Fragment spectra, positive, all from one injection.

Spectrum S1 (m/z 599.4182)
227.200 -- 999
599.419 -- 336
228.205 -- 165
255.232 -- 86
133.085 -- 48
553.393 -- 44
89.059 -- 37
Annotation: Ion formula probably C33H59O9+. A better scan would help confirm this. Retention time: 6.7 min.
Peaks: 599.419 precursor; 255.232 C16H31O2+; 227.200 C14H27O2+
Structure candidates for C33H60O10 [M+H-H2O]+, most likely first: Nonoxynol-9, CCCCCCCCCc1ccc(OCCOCCOCCOCCOCCOCCOCCOCCOCCO)cc1: 0.16; other: 0.84

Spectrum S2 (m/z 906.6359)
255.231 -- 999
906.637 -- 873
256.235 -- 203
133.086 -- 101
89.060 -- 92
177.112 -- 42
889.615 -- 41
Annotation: Likely CCCCCCCCCCCCCC(=O)OCCOCCOCCOCCOCCOCCOCCOCCOCCOCCOCCOCCOCCOCCOCCO or a close isomer (C44H88O17, [M+NH4]+). Class: Fatty Acyls. Retention time: 6.8 min.
Peaks: 906.637 precursor; 255.231 C16H31O2+; 89.060 C4H9O2+
Structure candidates for C44H88O17 [M+NH4]+, most likely first: CCCCCCCCCCCCCC(=O)OCCOCCOCCOCCOCCOCCOCCOCCOCCOCCOCCOCCOCCOCCOCCO: 0.78; other: 0.22

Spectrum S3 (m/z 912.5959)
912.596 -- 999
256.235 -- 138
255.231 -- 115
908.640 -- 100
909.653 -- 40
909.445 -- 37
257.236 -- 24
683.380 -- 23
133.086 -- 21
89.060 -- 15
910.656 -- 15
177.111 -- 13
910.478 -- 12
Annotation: Small ions: 89.060 C4H9O2+. Retention time: 6.8 min.

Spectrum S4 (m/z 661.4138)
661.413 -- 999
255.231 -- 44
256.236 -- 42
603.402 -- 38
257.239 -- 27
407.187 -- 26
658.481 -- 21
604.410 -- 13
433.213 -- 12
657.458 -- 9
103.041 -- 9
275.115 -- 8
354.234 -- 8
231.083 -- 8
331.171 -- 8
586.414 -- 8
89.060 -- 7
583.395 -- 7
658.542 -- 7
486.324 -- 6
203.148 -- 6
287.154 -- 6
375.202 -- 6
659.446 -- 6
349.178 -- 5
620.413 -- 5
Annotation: The ion is C32H62NaO12+. A better scan would help confirm this. Retention time: 6.9 min.

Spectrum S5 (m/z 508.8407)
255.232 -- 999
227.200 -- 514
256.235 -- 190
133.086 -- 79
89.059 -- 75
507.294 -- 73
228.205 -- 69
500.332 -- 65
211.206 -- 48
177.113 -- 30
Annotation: Small ions: 89.059 C4H9O2+. Retention time: 6.7 min.

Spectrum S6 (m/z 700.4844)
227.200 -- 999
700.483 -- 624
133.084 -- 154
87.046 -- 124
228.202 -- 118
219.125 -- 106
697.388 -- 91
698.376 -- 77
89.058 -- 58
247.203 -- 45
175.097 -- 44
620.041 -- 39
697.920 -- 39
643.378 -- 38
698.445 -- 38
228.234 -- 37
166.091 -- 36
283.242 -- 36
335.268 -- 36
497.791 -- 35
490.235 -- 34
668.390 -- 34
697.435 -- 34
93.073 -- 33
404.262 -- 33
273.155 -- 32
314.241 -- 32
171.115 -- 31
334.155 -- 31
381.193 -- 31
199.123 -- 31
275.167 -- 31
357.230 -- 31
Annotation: Tentatively CCCCCCCCCCCC(=O)OCCOCCOCCOCCOCCOCCOCCOCCOCCOCCOC(C)=O or a related isomer (C34H66O13, [M+NH4]+). A better scan would help confirm this. Retention time: 6.7 min.
Peaks: 700.483 precursor; 227.200 C14H27O2+; 219.125 C13H17NO2+•; 175.097 C8H15O4+
Structure candidates for C34H66O13 [M+NH4]+, most likely first: CCCCCCCCCCCC(=O)OCCOCCOCCOCCOCCOCCOCCOCCOCCOCCOC(C)=O: 0.69; CCCCCCCCCCCC(=O)OCCOCCOCCOCCOCCOCCOCCOCCOCCOCCC(=O)OC: 0.03; other: 0.28

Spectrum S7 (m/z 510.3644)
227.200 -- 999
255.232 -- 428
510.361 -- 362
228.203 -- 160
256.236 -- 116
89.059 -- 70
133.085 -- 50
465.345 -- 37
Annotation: Ion formula probably C25H52NO9+. Retention time: 6.8 min.
Peaks: 510.361 precursor; 255.232 C16H31O2+; 227.200 C14H27O2+; 89.059 C4H9O2+
Structure candidates for C25H48O9 [M+NH4]+, most likely first: CCCCCCCCCCCC(=O)OCCOCCOCCOCCOCCOCC(=O)OC: 0.42; CCCCCCCCCCCC(=O)OCCOCCOCCOCCOCCOCCC(=O)O: 0.12; other: 0.46

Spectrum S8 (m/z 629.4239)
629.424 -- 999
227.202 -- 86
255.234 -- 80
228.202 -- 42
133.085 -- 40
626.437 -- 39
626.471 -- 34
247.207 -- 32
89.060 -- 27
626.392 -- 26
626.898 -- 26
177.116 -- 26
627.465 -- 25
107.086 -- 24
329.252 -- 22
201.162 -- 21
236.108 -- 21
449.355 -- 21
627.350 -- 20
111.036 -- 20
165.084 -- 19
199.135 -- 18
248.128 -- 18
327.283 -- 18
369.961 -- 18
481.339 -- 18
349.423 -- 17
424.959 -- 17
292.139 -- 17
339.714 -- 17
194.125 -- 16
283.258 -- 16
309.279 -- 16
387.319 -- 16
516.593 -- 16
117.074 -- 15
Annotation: Ion formula probably C34H61O10+. A better scan would help confirm this. Retention time: 6.7 min.

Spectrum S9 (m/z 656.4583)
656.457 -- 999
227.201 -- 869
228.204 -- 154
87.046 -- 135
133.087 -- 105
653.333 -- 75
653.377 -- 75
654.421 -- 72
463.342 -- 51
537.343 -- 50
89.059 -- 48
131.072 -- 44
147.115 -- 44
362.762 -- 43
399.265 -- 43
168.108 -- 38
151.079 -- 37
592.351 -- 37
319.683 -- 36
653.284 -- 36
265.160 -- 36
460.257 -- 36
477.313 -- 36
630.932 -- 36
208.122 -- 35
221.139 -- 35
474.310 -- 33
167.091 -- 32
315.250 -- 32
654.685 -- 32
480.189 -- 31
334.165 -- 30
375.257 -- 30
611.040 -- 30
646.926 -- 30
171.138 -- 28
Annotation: Ion formula probably C32H66NO12+. Retention time: 6.7 min.
Peaks: 656.457 precursor; 227.201 C14H27O2+; 89.059 C4H9O2+

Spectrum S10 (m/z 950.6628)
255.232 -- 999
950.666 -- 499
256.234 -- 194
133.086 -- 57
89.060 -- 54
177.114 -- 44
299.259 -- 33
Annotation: Likely CCCCCCCCCCCCCC(=O)OCCOCCOCCOCCOCCOCCOCCOCCOCCOCCOCCOCCOCCOCCOCCOCCO or a close isomer (C46H92O18, [M+NH4]+). Class: Fatty Acyls. Retention time: 6.8 min.
Peaks: 950.666 precursor; 255.232 C16H31O2+; 89.060 C4H9O2+
Structure candidates for C46H92O18 [M+NH4]+, most likely first: CCCCCCCCCCCCCC(=O)OCCOCCOCCOCCOCCOCCOCCOCCOCCOCCOCCOCCOCCOCCOCCOCCO: 0.73; other: 0.27

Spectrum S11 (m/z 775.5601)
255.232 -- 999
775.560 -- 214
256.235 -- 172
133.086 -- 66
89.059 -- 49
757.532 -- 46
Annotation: Ion formula probably C39H81O14+. What was isolated is the M+2 isotope of that ion. Retention time: 6.9 min.

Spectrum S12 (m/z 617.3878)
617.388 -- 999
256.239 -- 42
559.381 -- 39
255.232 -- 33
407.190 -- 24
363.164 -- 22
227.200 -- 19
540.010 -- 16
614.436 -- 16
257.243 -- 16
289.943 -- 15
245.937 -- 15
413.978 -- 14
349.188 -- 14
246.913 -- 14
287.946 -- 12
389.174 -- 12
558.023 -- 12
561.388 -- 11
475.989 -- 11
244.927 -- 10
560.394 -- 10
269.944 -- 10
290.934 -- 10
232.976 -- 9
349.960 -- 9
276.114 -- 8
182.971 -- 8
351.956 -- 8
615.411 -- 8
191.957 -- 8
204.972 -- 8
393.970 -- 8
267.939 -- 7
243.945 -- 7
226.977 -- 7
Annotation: Ion formula probably C30H58NaO11+. A better scan would help confirm this. Retention time: 6.9 min.

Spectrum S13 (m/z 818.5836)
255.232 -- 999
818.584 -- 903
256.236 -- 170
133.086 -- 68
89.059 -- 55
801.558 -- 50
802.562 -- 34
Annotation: Likely CCCCCCCCCCCCCC(=O)OCCOCCOCCOCCOCCOCCOCCOCCOCCOCCOCCOCCOCCO or a close isomer (C40H80O15, [M+NH4]+). Class: Fatty Acyls. Retention time: 6.8 min.
Peaks: 818.584 precursor; 801.558 C40H81O15+ loss of NH3; 255.232 C16H31O2+; 89.059 C4H9O2+
Structure candidates for C40H80O15 [M+NH4]+, most likely first: CCCCCCCCCCCCCC(=O)OCCOCCOCCOCCOCCOCCOCCOCCOCCOCCOCCOCCOCCO: 0.78; other: 0.22

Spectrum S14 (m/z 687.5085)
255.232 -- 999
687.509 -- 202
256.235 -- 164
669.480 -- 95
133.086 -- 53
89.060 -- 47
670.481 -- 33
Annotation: Ion formula probably C35H73O12+. Class: Organooxygen compounds. What was isolated is the M+2 isotope of that ion. Retention time: 6.8 min.

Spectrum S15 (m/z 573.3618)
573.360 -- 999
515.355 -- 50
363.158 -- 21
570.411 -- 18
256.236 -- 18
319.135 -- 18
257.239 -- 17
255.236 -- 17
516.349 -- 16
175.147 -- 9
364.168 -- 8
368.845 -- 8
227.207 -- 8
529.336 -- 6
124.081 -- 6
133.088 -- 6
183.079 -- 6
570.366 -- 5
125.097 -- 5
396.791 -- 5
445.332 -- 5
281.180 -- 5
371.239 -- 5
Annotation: The ion is C28H54NaO10+. A better scan would help confirm this. Retention time: 6.9 min.

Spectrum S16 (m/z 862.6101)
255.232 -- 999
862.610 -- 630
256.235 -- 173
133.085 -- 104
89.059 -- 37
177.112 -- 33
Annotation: Likely CCCCCCCCCCCCCC(=O)OCCOCCOCCOCCOCCOCCOCCOCCOCCOCCOCCOCCOCCOCCO or a close isomer (C42H84O16, [M+NH4]+). Class: Fatty Acyls. Retention time: 6.8 min.
Peaks: 862.610 precursor; 255.232 C16H31O2+
Structure candidates for C42H84O16 [M+NH4]+, most likely first: CCCCCCCCCCCCCC(=O)OCCOCCOCCOCCOCCOCCOCCOCCOCCOCCOCCOCCOCCOCCO: 0.78; other: 0.22

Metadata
Organism or sample type: Homo sapiens
Mass spectrometer: maXis impact HD
Method: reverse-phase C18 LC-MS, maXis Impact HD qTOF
Material: stool (fecal swab)
Extract: 90% ethanol-water
Study: American Gut Phase 1 - Metabolomics
Keywords: human, stool, fecal, metabolome
Repository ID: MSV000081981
